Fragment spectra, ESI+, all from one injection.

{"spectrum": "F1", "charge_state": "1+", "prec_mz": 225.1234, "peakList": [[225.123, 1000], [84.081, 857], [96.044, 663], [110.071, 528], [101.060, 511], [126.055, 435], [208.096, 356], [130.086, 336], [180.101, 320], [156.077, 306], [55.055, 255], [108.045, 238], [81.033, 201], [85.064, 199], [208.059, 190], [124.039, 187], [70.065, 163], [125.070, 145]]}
Ion C11H17N2O3+, likely [M+H]+ of C11H16N2O3; structure open. Class: Carboxylic acids and derivatives. tR 0.3 min.
Assigned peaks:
m/z 225.123 C11H17N2O3+ (precursor)
m/z 208.096 C11H14NO3+ (loss of NH3)
m/z 130.086 C6H12NO2+ (loss of C5H5NO)
m/z 126.055 C6H8NO2+ (loss of C5H9NO)
m/z 124.039 C6H6NO2+ (loss of C5H11NO)
m/z 108.045 C6H6NO+ (loss of C5H11NO2)
m/z 101.060 C5H9O2+ (loss of C6H8N2O)
m/z 96.044 C5H6NO+ (loss of C6H11NO2)
m/z 85.064 C5H9O+ (loss of C6H8N2O2)
m/z 84.081 C5H10N+ (loss of C6H7NO3)
m/z 81.033 C5H5O+ (loss of C6H12N2O2)
m/z 70.065 C4H8N+ (loss of C7H9NO3)
m/z 55.055 C4H7+ (loss of C7H10N2O3)
Structure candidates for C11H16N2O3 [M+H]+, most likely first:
NC(CCCCN=Cc1ccco1)C(=O)O (in silico), p=0.17
6-amino-2-(2-methylidene-5-oxopyrrol-1-yl)hexanoic acid, C=C1C=CC(=O)N1C(CCCCN)C(=O)O, p=0.04
something else, p=0.79

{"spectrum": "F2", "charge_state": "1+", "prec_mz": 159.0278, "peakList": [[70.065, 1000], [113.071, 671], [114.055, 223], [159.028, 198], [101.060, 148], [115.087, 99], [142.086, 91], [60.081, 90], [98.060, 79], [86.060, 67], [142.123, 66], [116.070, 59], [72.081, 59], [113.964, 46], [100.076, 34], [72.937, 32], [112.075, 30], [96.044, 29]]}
The ion is C5H4N4NaO+. May be an in-source fragment. Much of the strong signal is not assigned to this ion. tR 0.4 min.

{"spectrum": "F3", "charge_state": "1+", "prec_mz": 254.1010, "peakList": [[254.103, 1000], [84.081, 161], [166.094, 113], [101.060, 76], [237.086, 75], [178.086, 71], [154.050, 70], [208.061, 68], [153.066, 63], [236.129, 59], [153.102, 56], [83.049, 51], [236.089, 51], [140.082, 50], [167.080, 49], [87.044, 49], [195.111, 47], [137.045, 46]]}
Ion formula probably C12H16NO5+. tR 0.4 min.

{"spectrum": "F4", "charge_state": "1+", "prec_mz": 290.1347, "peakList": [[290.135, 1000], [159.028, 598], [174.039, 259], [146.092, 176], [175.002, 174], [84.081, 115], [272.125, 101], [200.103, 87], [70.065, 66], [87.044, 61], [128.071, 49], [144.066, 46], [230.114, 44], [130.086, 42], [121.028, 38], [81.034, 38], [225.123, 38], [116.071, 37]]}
Ion formula probably C11H20N3O6+. This scan alone may not settle the call. tR 0.4 min.
Assigned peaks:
m/z 290.135 C11H20N3O6+ (precursor)
m/z 230.114 C9H16N3O4+ (loss of C2H4O2)
m/z 200.103 C8H14N3O3+ (loss of C3H6O3)
m/z 159.028 C4H5N3O4+•
m/z 146.092 C5H12N3O2+ (loss of C6H8O4)
m/z 144.066 C6H10NO3+ (loss of C5H10N2O3)
m/z 130.086 C6H12NO2+ (loss of C5H8N2O4)
m/z 128.071 C6H10NO2+ (loss of C5H10N2O4)
m/z 121.028 C7H5O2+ (loss of C4H15N3O4)
m/z 116.071 C5H10NO2+ (loss of C6H10N2O4)
m/z 87.044 C4H7O2+
m/z 84.081 C5H10N+
m/z 81.034 C5H5O+
m/z 70.065 C4H8N+

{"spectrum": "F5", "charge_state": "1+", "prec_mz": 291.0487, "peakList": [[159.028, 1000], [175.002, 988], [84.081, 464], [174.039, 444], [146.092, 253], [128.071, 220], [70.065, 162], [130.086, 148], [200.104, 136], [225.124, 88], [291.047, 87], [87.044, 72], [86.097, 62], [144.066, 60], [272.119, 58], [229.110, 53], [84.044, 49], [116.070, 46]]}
[M+K]+ of C10H12N4O4; best candidate, uncertain: Deoxyinosine, O=c1[nH]cnc2c1ncn2C1CC(O)C(CO)O1. tR 0.4 min.
Assigned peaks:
m/z 291.047 C10H12KN4O4+ (precursor)
m/z 174.039 C4H6N4O4+•
m/z 144.066 C6H10NO3+ (loss of C4H2KN3O)
m/z 128.071 C6H10NO2+ (loss of C4H2KN3O2)
m/z 116.070 C5H10NO2+ (loss of C5H2KN3O2)
m/z 87.044 C4H7O2+
m/z 84.081 C5H10N+
m/z 84.044 C4H6NO+
m/z 70.065 C4H8N+
Structure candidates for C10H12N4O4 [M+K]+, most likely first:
Deoxyinosine, O=c1[nH]cnc2c1ncn2C1CC(O)C(CO)O1, p=0.61
something else, p=0.39

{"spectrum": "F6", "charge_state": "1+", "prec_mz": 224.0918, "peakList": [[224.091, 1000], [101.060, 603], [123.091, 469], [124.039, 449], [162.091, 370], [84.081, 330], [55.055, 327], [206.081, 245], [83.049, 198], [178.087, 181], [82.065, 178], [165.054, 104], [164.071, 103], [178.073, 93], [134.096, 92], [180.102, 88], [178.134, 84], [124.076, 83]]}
Ion formula probably C11H14NO4+. tR 0.4 min.
Assigned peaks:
m/z 224.091 C11H14NO4+ (precursor)
m/z 206.081 C11H12NO3+ (loss of H2O)
m/z 180.102 C10H14NO2+ (loss of CO2)
m/z 178.087 C10H12NO2+ (loss of CH2O2)
m/z 165.054 C9H9O3+ (loss of C2H5NO)
m/z 164.071 C9H10NO2+ (loss of C2H4O2)
m/z 162.091 C10H12NO+ (loss of CH2O3)
m/z 134.096 C9H12N+ (loss of C2H2O4)
m/z 124.076 C7H10NO+ (loss of C4H4O3)
m/z 124.039 C6H6NO2+ (loss of C5H8O2)
m/z 101.060 C5H9O2+ (loss of C6H5NO2)
m/z 84.081 C5H10N+ (loss of C6H4O4)
m/z 83.049 C5H7O+ (loss of C6H7NO3)
m/z 82.065 C5H8N+ (loss of C6H6O4)
m/z 55.055 C4H7+ (loss of C7H7NO4)

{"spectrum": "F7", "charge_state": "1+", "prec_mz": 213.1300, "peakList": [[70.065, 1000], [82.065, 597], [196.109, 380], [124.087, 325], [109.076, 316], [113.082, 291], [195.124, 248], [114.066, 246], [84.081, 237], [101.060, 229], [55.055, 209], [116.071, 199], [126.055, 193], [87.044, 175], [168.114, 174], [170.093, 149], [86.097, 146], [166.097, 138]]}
Fragments with one fitting formula: 55.055 C4H7+. tR 0.4 min.

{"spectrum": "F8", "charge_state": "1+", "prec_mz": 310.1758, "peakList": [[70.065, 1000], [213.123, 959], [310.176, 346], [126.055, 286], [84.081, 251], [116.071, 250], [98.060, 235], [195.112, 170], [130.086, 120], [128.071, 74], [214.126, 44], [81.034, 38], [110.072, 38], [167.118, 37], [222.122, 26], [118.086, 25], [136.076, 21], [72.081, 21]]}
Likely Pro-Pro-Pro, O=C(O)C1CCCN1C(=O)C1CCCN1C(=O)C1CCCN1 or a close isomer (C15H23N3O4, [M+H]+). Class: Polypeptides. tR 0.4 min.
Assigned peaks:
m/z 310.176 C15H24N3O4+ (precursor)
m/z 213.123 C10H17N2O3+ (loss of C5H7NO)
m/z 195.112 C10H15N2O2+ (loss of C5H9NO2)
m/z 130.086 C6H12NO2+ (loss of C9H12N2O2)
m/z 128.071 C6H10NO2+ (loss of C9H14N2O2)
m/z 126.055 C6H8NO2+ (loss of C9H16N2O2)
m/z 116.071 C5H10NO2+ (loss of C10H14N2O2)
m/z 98.060 C5H8NO+
m/z 84.081 C5H10N+
m/z 70.065 C4H8N+
Structure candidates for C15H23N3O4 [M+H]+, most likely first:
Pro-Pro-Pro, O=C(O)C1CCCN1C(=O)C1CCCN1C(=O)C1CCCN1, p=0.78
something else, p=0.22

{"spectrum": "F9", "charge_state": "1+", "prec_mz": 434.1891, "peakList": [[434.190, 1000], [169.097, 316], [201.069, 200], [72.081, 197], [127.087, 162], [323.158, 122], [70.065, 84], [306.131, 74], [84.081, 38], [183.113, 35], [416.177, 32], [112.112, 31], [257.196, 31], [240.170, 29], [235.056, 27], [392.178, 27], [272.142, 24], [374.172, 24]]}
Ion C17H32N5O4S2+, likely [M+H]+ of C17H31N5O4S2; structure open. Class: Carboxylic acids and derivatives. tR 0.4 min.
Assigned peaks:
m/z 434.190 C17H32N5O4S2+ (precursor)
m/z 416.177 C17H30N5O3S2+ (loss of H2O)
m/z 392.178 C15H30N5O3S2+ (loss of C2H2O)
m/z 306.131 C12H24N3O2S2+ (loss of C5H8N2O2)
m/z 272.142 C12H22N3O2S+ (loss of C5H10N2O2S)
m/z 257.196 C12H25N4O2+ (loss of C5H7NO2S2)
m/z 240.170 C12H22N3O2+ (loss of C5H10N2O2S2)
m/z 235.056 C8H15N2O2S2+ (loss of C9H17N3O2)
m/z 183.113 C9H15N2O2+
m/z 169.097 C8H13N2O2+
m/z 127.087 C6H11N2O+
m/z 112.112 C7H14N+
m/z 84.081 C5H10N+
m/z 72.081 C4H10N+
m/z 70.065 C4H8N+

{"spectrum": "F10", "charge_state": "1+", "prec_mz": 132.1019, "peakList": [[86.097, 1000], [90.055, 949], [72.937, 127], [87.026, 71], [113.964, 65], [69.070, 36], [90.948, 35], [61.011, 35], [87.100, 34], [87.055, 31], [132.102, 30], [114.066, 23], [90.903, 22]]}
Ion C6H14NO2+, likely [M+H]+ of C6H13NO2; structure open. Class: Carboxylic acids and derivatives. This scan alone may not settle the call. tR 0.4 min.
Assigned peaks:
m/z 132.102 C6H14NO2+ (precursor)
m/z 90.055 C3H8NO2+ (loss of C3H6)
m/z 86.097 C5H12N+ (loss of CH2O2)
Structure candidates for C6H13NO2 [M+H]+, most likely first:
2-(propan-2-ylamino)propanoic acid, CC(C)NC(C)C(=O)O, p=0.23
Leucine, CC(C)CC(N)C(=O)O, p=0.07
something else, p=0.70

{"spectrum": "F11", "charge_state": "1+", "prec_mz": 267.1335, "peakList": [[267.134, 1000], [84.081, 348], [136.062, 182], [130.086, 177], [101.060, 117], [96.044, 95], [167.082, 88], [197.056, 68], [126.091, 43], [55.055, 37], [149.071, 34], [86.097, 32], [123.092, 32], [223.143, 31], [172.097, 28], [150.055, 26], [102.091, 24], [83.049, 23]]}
Ion formula probably C13H19N2O4+. This ion alone may not settle the call. tR 0.4 min.
Assigned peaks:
m/z 267.134 C13H19N2O4+ (precursor)
m/z 197.056 C8H9N2O4+ (loss of C5H10)
m/z 172.097 C8H14NO3+ (loss of C5H5NO)
m/z 167.082 C8H11N2O2+ (loss of C5H8O2)
m/z 150.055 C8H8NO2+ (loss of C5H11NO2)
m/z 149.071 C8H9N2O+ (loss of C5H10O3)
m/z 130.086 C6H12NO2+ (loss of C7H7NO2)
m/z 126.091 C7H12NO+ (loss of C6H7NO3)
m/z 123.092 C7H11N2+ (loss of C6H8O4)
m/z 102.091 C5H12NO+ (loss of C8H7NO3)
m/z 101.060 C5H9O2+ (loss of C8H10N2O2)
m/z 96.044 C5H6NO+ (loss of C8H13NO3)
m/z 86.097 C5H12N+ (loss of C8H7NO4)
m/z 84.081 C5H10N+ (loss of C8H9NO4)
m/z 83.049 C5H7O+ (loss of C8H12N2O3)
m/z 55.055 C4H7+

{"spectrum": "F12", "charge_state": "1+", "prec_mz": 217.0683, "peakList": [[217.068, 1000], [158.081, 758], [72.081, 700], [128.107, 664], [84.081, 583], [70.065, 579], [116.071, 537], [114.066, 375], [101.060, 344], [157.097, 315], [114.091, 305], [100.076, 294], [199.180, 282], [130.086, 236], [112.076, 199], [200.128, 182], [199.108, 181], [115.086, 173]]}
Fragments with one fitting formula: 114.066 C4H8N3O+, 112.076 C6H10NO+, 101.060 C5H9O2+, 70.065 C4H8N+. tR 0.3 min.

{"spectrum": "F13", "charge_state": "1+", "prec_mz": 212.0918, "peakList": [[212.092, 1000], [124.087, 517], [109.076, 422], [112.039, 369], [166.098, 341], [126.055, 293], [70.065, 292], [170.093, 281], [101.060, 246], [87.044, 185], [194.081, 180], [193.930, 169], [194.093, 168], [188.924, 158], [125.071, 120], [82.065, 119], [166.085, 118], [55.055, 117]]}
The ion is C10H14NO4+. This scan alone may not settle the call. tR 0.4 min.
Assigned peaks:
m/z 212.092 C10H14NO4+ (precursor)
m/z 194.081 C10H12NO3+ (loss of H2O)
m/z 166.085 C9H12NO2+ (loss of CH2O2)
m/z 126.055 C6H8NO2+ (loss of C4H6O2)
m/z 112.039 C5H6NO2+ (loss of C5H8O2)
m/z 101.060 C5H9O2+ (loss of C5H5NO2)
m/z 87.044 C4H7O2+ (loss of C6H7NO2)
m/z 82.065 C5H8N+ (loss of C5H6O4)
m/z 70.065 C4H8N+ (loss of C6H6O4)
m/z 55.055 C4H7+ (loss of C6H7NO4)
Structure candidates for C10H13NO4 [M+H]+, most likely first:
4-[2-formyl-5-(hydroxymethyl)pyrrol-1-yl]butanoic acid, O=Cc1ccc(CO)n1CCCC(=O)O, p=0.13
something else, p=0.87

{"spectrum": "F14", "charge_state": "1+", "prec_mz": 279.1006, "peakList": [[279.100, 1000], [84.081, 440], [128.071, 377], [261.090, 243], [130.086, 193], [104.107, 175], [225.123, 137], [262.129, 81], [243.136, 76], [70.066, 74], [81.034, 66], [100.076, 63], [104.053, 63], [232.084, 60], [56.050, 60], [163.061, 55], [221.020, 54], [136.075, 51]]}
Ion C10H19N2O5S+, likely [M+H]+ of C10H18N2O5S; structure open. Class: Carboxylic acids and derivatives. This scan alone may not settle the call. tR 0.4 min.
Assigned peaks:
m/z 279.100 C10H19N2O5S+ (precursor)
m/z 261.090 C10H17N2O4S+ (loss of H2O)
m/z 136.075 C8H10NO+ (loss of C2H9NO4S)
m/z 130.086 C6H12NO2+ (loss of C4H7NO3S)
m/z 128.071 C6H10NO2+ (loss of C4H9NO3S)
m/z 104.107 C5H14NO+ (loss of C5H5NO4S)
m/z 104.053 C4H10NS+ (loss of C6H9NO5)
m/z 100.076 C5H10NO+ (loss of C5H9NO4S)
m/z 84.081 C5H10N+ (loss of C5H9NO5S)
m/z 81.034 C5H5O+ (loss of C5H14N2O4S)
m/z 70.066 C4H8N+
m/z 56.050 C3H6N+
Structure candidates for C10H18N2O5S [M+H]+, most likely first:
gamma-Glutamylmethionine, CSCCC(NC(=O)CCC(N)C(=O)O)C(=O)O, p=0.17
Met-Glu, CSCCC(N)C(=O)NC(CCC(=O)O)C(=O)O, p=0.13
something else, p=0.70

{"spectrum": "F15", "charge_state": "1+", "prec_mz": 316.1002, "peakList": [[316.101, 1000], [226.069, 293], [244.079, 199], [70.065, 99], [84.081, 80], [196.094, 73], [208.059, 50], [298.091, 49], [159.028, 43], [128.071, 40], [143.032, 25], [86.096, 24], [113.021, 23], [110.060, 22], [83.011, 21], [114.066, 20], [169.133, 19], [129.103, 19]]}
Likely N-Acetylmuramic Acid, CC(=O)NC1C(O)OC(CO)C(O)C1OC(C)C(=O)O (C11H19NO8, [M+Na]+). Class: Organooxygen compounds. tR 0.4 min.
Assigned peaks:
m/z 316.101 C11H19NNaO8+ (precursor)
m/z 244.079 C8H15NNaO6+ (loss of C3H4O2)
m/z 226.069 C8H13NNaO5+ (loss of C3H6O3)
m/z 208.059 C8H11NNaO4+ (loss of C3H8O4)
m/z 196.094 C8H15NNaO3+ (loss of C3H4O5)
m/z 143.032 C4H8NaO4+ (loss of C7H11NO4)
m/z 128.071 C6H10NO2+ (loss of C5H9NaO6)
m/z 113.021 C3H6NaO3+
m/z 110.060 C6H8NO+
m/z 86.096 C5H12N+
m/z 84.081 C5H10N+
m/z 83.011 C2H4NaO2+
m/z 70.065 C4H8N+
Structure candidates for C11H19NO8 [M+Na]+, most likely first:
N-Acetylmuramic Acid, CC(=O)NC1C(O)OC(CO)C(O)C1OC(C)C(=O)O, p=0.90
something else, p=0.10

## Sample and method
Organism or sample type: Rattus
Acquired on: Q Exactive
Preparation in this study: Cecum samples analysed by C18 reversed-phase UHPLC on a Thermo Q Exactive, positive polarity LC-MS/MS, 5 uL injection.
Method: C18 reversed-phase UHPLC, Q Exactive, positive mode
Material: cecum
Title: SEED - Rat Cecum
Keywords: SEED, CMI, rat, cecum
